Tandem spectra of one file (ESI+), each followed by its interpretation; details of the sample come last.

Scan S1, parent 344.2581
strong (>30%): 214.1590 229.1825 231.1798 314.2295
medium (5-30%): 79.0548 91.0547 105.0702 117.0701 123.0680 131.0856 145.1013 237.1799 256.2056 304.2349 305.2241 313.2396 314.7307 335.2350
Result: Low-mass fragments fit 145.1013 C11H13+, 131.0856 C10H11+, 117.0701 C9H9+, 105.0702 C8H9+, 91.0547 C7H7+, 79.0548 C6H7+. Retention time: 7.6 min.

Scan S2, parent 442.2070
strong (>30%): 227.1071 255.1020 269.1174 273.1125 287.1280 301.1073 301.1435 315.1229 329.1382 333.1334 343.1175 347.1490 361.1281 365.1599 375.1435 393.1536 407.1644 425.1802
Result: C21H32NO9+; most likely C21H28O9 as [M+NH4]+. No structure assigned. Retention time: 7.6 min.

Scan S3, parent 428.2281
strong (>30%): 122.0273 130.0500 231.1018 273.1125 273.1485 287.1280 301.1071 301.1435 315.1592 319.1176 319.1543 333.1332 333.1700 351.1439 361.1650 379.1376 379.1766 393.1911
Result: The ion is C21H34NO8+. Retention time: 7.6 min.

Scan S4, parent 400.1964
strong (>30%): 203.1066 [C13H15O2+] 213.0911 [C14H13O2+] 227.1073 231.1017 245.1173 259.1331 [C16H19O3+] 273.1126 [C16H17O4+] 277.1437 [C16H21O4+] 287.1281 [C17H19O4+] 291.1230 [C16H19O5+] 305.1384 [C17H21O5+ loss of C2H9NO3] 319.1176 323.1493 [C17H23O6+ loss of C2H7NO2] 333.1334 [C18H21O6+ loss of CH9NO2] 337.1649 [C18H25O6+ loss of CH5NO2] 351.1439 365.1594 383.1702 [C19H27O8+ loss of NH3]
Result: C19H30NO8+; most likely C19H26O8 as [M+NH4]+. No structure assigned. Retention time: 7.6 min.

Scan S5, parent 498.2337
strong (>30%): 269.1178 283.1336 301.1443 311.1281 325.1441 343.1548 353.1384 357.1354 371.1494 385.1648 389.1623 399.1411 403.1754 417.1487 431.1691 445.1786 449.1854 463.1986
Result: C24H36NO10+; most likely C24H32O10 as [M+NH4]+. No structure assigned. Retention time: 7.7 min.

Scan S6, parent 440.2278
strong (>30%): 267.1384 285.1488 299.1283 299.1646 [C19H23O3+] 303.1599 [C18H23O4+] 313.1438 [C19H21O4+] 327.1598 [C20H23O4+] 331.1181 331.1545 [C19H23O5+] 345.1330 345.1704 [C20H25O5+ loss of C2H9NO3] 359.1862 [C21H27O5+ loss of CH7NO3] 363.1440 [C19H23O7+ loss of C3H11NO] 373.1654 [C21H25O6+ loss of CH9NO2] 391.1373 391.1768 [C21H27O7+ loss of CH7NO] 405.1949 423.2118
Result: The ion is C22H34NO8+. Retention time: 7.7 min.

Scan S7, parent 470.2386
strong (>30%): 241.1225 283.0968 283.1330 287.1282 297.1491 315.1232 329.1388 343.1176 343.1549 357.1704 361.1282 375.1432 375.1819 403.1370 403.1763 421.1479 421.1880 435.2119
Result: C23H36NO9+; most likely C23H32O9 as [M+NH4]+. No structure assigned. Retention time: 7.7 min.

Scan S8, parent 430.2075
strong (>30%): 215.1068 [C14H15O2+] 243.1021 261.1123 271.0970 275.1282 285.1126 [C17H17O4+] 289.1076 293.1389 [C16H21O5+] 303.1234 [C17H19O5+] 317.1387 [C18H21O5+] 321.1339 [C17H21O6+] 331.1181 [C18H19O6+ loss of C2H13NO3] 335.1495 [C18H23O6+ loss of C2H9NO3] 349.1284 [C18H21O7+ loss of C2H11NO2] 353.1603 [C18H25O7+ loss of C2H7NO2] 363.1437 381.1536 395.1664
Result: C20H32NO9+; most likely C20H28O9 as [M+NH4]+. No structure assigned. Retention time: 7.7 min.

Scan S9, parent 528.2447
strong (>30%): 127.0394 [C6H7O3+] 145.0498 [C6H9O4+] 182.1541 [C11H20NO+] 355.1545 359.1505 401.1613 [C22H25O7+] 433.1882 [C23H29O8+ loss of C2H9NO3] 461.1813 [C24H29O9+ loss of CH9NO2] 493.2067
medium (5-30%): 93.0704 [C7H9+] 135.0804 [C9H11O+] 167.0709 [C9H11O3+] 295.1332 299.1284 341.1391 373.1665 383.1471 419.1763
Result: Tentative composition C25H38NO11+. Another ion of the same compound would help confirm this. Retention time: 7.7 min.

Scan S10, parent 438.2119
strong (>30%): 241.1226 [C16H17O2+] 255.1383 [C17H19O2+] 269.1180 283.1331 297.1485 301.1434 311.1277 315.1595 [C19H23O4+] 325.1437 [C20H21O4+] 329.1385 [C19H21O5+] 343.1541 357.1700 [C21H25O5+ loss of CH7NO3] 361.1649 [C20H25O6+ loss of C2H7NO2] 371.1489 375.1809 [C21H27O6+ loss of CH5NO2] 389.1595 403.1723 421.1859 [C22H29O8+ loss of NH3]
Result: C22H32NO8+; most likely C22H28O8 as [M+NH4]+. No structure assigned. Class: Prenol lipids. Retention time: 7.7 min.

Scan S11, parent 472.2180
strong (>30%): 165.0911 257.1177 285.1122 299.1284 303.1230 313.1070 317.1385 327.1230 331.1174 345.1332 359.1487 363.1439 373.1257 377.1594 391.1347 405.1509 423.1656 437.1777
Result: C22H34NO10+; most likely C22H30O10 as [M+NH4]+. No structure assigned. Retention time: 7.7 min.

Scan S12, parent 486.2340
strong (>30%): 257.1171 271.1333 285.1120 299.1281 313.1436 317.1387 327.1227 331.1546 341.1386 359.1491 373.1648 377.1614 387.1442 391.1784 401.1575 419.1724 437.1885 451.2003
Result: C23H36NO10+; most likely C23H32O10 as [M+NH4]+. No structure assigned. Retention time: 7.7 min.

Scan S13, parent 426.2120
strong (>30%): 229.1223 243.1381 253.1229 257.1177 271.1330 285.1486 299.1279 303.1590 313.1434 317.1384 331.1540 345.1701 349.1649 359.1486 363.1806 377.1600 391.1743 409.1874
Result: C21H32NO8+; most likely C21H28O8 as [M+NH4]+. No structure assigned. Retention time: 7.7 min.

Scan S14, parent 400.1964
strong (>30%): 141.0547 [C7H9O3+] 213.0914 [C14H13O2+] 217.1223 [C14H17O2+] 231.1017 245.1172 263.1280 [C15H19O4+] 273.1125 [C16H17O4+] 287.1283 [C17H19O4+] 291.1230 [C16H19O5+] 305.1386 [C17H21O5+ loss of C2H9NO3] 319.1178 [C17H19O6+ loss of C2H11NO2] 319.1545 [C18H23O5+ loss of CH7NO3] 323.1492 [C17H23O6+ loss of C2H7NO2] 333.1333 351.1434 351.1809 365.1590 383.1699
Result: C19H30NO8+; most likely C19H26O8 as [M+NH4]+. No structure assigned. Retention time: 7.7 min.

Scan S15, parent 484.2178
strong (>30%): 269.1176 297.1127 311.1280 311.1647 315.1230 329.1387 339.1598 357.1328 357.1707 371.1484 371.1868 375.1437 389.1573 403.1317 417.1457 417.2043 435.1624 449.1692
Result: The ion is C23H34NO10+. A better scan would help confirm this. Retention time: 7.8 min.

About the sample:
Source given for the study: environmental samples
Instrument: Q Exactive
Sample: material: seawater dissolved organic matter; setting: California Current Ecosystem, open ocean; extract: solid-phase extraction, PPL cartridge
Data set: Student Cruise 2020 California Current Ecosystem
Tags: DOM, Ocean, CCE
Repository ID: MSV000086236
